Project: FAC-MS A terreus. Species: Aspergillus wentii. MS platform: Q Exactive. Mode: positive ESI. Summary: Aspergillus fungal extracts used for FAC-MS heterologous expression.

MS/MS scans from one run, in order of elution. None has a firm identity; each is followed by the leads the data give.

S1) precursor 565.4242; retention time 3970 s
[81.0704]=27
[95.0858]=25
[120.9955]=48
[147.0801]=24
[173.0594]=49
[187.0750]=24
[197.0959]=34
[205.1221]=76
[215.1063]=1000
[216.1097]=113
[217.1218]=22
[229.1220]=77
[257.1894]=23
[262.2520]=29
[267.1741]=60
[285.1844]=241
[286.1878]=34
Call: No formula scored well. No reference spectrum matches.

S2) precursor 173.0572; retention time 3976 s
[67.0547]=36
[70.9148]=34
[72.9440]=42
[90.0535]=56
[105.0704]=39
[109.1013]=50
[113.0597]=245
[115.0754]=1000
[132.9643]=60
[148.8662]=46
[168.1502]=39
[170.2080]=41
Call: No formula scored well. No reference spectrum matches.

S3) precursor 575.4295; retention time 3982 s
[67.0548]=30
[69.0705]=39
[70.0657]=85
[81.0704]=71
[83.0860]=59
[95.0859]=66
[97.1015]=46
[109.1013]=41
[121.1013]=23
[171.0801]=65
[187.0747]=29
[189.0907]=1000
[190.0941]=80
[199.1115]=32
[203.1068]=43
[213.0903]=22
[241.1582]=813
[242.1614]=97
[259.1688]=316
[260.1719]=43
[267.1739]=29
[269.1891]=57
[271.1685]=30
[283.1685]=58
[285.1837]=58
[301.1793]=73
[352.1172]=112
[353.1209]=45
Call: No formula scored well. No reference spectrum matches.

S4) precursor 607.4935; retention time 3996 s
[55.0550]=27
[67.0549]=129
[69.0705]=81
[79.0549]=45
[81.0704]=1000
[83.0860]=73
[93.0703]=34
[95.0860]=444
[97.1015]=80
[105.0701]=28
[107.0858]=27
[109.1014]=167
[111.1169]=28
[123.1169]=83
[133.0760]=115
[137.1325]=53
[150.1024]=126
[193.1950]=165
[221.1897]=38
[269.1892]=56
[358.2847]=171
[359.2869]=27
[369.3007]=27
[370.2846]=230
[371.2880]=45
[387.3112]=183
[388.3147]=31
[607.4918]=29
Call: Small ions: 150.1024 C8H12N3+, 133.0760 C8H9N2+, 123.1169 C9H15+, 109.1014 C8H13+, 97.1015 C7H13+. No formula scored well. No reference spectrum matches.

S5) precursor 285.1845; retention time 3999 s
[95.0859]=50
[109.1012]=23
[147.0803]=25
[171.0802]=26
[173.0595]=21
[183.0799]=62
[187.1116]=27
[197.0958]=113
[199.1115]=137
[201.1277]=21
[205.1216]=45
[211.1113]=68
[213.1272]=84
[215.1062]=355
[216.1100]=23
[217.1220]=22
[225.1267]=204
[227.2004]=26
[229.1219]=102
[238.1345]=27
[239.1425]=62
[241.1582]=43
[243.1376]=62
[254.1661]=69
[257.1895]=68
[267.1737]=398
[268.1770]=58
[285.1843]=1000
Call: Small ions: 109.1012 C8H13+, 95.0859 C7H11+. No formula scored well. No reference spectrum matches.

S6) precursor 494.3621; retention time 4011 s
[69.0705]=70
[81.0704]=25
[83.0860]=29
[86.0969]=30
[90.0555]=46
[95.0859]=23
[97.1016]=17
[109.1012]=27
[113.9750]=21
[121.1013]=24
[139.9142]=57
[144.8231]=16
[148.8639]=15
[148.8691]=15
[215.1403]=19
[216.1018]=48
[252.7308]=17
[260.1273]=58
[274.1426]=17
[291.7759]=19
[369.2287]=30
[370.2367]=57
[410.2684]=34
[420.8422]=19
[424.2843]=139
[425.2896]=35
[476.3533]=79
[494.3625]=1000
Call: Small ions: 121.1013 C9H13+, 109.1012 C8H13+. No formula scored well. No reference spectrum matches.

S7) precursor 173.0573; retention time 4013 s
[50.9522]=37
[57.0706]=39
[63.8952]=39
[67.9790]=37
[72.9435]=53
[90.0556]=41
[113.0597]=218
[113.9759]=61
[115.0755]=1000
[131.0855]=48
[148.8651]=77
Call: No formula scored well. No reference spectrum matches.

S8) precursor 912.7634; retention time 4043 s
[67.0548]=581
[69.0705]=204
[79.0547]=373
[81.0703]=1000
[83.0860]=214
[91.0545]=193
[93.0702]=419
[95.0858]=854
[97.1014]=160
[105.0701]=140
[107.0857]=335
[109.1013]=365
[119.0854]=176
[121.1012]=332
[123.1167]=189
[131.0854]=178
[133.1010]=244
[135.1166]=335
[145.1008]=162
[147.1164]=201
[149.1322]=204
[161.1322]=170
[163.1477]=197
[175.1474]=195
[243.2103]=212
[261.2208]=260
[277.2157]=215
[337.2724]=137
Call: Small ions: 135.1166 C10H15+, 109.1013 C8H13+, 107.0857 C8H11+, 95.0858 C7H11+, 93.0702 C7H9+. No formula scored well. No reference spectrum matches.

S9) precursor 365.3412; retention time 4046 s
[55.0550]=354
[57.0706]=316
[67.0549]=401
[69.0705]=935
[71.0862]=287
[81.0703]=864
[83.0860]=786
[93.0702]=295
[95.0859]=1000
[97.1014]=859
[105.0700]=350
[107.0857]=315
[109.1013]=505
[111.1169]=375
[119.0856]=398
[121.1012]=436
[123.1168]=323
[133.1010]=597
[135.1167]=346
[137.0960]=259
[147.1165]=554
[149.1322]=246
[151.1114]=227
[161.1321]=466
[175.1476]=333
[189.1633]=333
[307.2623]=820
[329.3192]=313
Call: Small ions: 147.1165 C11H15+, 133.1010 C10H13+, 109.1013 C8H13+, 97.1014 C7H13+, 95.0859 C7H11+. No formula scored well. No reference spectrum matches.

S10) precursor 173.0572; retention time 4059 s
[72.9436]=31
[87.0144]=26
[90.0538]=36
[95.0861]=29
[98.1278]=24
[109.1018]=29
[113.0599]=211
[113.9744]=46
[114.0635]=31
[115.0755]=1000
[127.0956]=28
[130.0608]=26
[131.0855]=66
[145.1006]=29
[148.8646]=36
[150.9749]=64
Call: No formula scored well. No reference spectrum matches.

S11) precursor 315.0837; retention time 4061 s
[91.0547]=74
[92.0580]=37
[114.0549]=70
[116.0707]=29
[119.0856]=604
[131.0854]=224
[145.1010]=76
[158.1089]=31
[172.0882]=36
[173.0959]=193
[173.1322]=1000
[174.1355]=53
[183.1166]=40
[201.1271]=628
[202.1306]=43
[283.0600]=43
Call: Small ions: 145.1010 C11H13+, 131.0854 C10H11+, 119.0856 C9H11+, 114.0549 C5H8NO2+. No formula scored well. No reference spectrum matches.

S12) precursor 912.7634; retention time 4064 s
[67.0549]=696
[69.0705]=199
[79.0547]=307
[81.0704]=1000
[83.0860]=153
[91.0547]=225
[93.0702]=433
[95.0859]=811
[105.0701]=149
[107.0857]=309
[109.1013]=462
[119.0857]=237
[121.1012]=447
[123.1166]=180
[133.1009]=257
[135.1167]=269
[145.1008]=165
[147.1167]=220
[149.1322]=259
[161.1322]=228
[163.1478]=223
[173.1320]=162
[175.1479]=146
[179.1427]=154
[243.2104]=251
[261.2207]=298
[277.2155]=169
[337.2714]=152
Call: Small ions: 121.1012 C9H13+, 109.1013 C8H13+, 107.0857 C8H11+, 95.0859 C7H11+, 93.0702 C7H9+. No formula scored well. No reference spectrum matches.

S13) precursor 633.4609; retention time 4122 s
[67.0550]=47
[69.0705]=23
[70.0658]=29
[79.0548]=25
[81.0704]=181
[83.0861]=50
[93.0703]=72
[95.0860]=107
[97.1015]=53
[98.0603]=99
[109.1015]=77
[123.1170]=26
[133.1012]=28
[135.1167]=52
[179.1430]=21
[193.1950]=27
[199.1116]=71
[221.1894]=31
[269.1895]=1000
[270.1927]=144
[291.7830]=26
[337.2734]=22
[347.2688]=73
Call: Small ions: 135.1167 C10H15+, 109.1015 C8H13+, 98.0603 C5H8NO+, 97.1015 C7H13+. No formula scored well. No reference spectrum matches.

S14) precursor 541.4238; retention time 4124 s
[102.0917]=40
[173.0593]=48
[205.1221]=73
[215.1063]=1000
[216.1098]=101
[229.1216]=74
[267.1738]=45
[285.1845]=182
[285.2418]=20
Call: No formula scored well. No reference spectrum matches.

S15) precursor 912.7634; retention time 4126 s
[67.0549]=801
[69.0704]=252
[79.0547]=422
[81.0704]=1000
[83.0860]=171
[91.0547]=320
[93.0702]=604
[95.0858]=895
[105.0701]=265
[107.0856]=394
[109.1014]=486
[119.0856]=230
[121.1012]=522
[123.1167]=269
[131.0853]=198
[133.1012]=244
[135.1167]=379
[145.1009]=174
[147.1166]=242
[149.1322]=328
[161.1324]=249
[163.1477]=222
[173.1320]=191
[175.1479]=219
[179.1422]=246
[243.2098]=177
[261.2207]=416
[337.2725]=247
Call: Small ions: 121.1012 C9H13+, 109.1014 C8H13+, 107.0856 C8H11+, 95.0858 C7H11+, 93.0702 C7H9+. No formula scored well. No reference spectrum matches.

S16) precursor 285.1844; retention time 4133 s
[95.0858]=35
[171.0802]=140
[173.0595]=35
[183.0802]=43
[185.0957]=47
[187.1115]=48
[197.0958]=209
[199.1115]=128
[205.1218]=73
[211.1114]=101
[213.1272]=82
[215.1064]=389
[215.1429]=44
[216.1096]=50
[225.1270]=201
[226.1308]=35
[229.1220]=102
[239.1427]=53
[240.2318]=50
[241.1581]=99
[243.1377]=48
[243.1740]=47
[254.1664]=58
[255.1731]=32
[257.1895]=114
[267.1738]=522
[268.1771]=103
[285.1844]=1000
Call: Small ions: 95.0858 C7H11+. No formula scored well. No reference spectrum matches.

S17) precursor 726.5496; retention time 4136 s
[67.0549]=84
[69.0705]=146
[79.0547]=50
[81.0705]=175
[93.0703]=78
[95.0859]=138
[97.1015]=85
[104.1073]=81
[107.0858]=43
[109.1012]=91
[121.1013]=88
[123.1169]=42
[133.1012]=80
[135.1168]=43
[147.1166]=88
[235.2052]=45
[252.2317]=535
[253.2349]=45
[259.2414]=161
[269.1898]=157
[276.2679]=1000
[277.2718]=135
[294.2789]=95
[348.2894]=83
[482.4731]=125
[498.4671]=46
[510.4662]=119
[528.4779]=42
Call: Small ions: 147.1166 C11H15+, 121.1013 C9H13+, 109.1012 C8H13+, 97.1015 C7H13+, 95.0859 C7H11+. No formula scored well. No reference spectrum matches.

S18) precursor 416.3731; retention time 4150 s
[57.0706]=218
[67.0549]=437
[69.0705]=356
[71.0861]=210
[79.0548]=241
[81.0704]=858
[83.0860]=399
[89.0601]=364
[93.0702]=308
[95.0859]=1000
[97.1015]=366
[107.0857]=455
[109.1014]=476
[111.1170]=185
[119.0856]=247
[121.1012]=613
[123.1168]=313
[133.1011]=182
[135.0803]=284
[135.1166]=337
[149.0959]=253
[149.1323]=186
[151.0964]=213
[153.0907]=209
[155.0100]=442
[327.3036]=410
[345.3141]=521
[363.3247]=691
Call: Small ions: 121.1012 C9H13+, 109.1014 C8H13+, 107.0857 C8H11+, 97.1015 C7H13+, 95.0859 C7H11+. No formula scored well. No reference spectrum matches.

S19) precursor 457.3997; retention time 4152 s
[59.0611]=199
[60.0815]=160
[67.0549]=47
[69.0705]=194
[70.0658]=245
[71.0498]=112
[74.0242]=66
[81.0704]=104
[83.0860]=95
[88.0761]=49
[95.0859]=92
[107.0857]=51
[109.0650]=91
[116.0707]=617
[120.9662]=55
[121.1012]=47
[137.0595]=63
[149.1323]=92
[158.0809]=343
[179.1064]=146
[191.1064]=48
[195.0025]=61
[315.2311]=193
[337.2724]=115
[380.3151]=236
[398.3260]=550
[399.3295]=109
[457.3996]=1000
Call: Small ions: 158.0809 C7H12NO3+, 149.1323 C11H17+, 116.0707 C5H10NO2+, 109.0650 C7H9O+, 95.0859 C7H11+. No formula scored well. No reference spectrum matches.
